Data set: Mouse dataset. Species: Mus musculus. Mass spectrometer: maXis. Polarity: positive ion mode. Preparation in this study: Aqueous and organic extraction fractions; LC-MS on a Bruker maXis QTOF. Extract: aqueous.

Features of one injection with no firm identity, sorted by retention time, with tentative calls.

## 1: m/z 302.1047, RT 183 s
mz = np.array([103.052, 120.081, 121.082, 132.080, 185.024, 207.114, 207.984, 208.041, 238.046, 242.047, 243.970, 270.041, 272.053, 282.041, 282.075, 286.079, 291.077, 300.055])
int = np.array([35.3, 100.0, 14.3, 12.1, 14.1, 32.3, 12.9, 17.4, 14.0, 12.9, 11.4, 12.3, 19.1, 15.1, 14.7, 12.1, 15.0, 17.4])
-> By mass alone: 132.080 C9H10N+, 120.081 C8H10N+. Often a marker: 120.081 (phenylalanine immonium); isomers are possible. Formula: undetermined. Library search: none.

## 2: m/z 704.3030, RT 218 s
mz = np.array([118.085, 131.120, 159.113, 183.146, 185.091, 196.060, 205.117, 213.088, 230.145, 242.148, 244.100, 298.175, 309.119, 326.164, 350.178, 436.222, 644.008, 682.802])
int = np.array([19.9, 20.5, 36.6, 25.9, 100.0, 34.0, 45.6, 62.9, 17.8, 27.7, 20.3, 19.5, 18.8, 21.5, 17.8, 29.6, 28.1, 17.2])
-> By mass alone: 118.085 C5H12NO2+. Formula: undetermined. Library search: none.

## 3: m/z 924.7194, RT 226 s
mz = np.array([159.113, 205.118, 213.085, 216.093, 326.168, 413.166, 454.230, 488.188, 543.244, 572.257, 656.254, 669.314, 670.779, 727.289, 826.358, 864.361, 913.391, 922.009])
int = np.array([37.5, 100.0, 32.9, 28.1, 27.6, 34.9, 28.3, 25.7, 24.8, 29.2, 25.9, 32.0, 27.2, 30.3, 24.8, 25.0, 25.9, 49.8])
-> Formula: undetermined. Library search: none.

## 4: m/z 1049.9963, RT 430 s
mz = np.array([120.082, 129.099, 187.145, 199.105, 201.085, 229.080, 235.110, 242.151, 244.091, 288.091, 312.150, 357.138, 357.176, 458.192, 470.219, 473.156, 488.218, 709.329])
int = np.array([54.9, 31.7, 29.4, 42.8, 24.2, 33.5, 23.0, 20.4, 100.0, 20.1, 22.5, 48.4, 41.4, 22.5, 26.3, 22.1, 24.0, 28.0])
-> Formula: undetermined. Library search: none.

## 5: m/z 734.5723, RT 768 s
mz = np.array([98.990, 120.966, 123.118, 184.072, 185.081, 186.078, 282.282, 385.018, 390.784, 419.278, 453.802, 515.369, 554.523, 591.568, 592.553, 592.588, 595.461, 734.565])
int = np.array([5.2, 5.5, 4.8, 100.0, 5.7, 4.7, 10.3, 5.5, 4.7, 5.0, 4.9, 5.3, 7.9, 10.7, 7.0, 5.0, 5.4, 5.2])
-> Best ion formula, uncertain: C40H81NO8P+. Class: Glycerophospholipids. Estimated probability 0.66.
Peak formulas, by exact mass: 734.565 C40H81NO8P+ (precursor); 591.568 C39H75O3+; 515.369 C25H56O8P+; 185.081 C9H13O4+; 184.072 C5H15NO4P+

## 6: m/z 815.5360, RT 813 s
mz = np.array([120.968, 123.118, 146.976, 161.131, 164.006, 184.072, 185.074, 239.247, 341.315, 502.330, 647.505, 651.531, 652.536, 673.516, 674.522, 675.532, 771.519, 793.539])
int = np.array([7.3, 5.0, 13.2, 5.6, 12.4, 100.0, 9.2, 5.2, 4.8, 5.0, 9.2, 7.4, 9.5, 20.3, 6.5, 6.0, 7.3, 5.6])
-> Best ion formula, uncertain: C45H78NNaO8P+. Class: Glycerophospholipids. The selected precursor is its M+1 isotope peak. Estimated probability 0.89.

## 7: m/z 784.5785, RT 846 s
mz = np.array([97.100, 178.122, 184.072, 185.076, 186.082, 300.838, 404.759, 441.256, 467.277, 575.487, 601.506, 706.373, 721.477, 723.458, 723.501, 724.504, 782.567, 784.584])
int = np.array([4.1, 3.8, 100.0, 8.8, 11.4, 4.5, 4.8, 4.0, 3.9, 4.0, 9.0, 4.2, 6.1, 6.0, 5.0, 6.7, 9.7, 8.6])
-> Probably PC 36:3, C44H82NO8P, as [M+H]+. Estimated probability 0.76.
Peak formulas, by exact mass: 784.584 C44H83NO8P+ (precursor); 184.072 C5H15NO4P+; 97.100 C7H13+
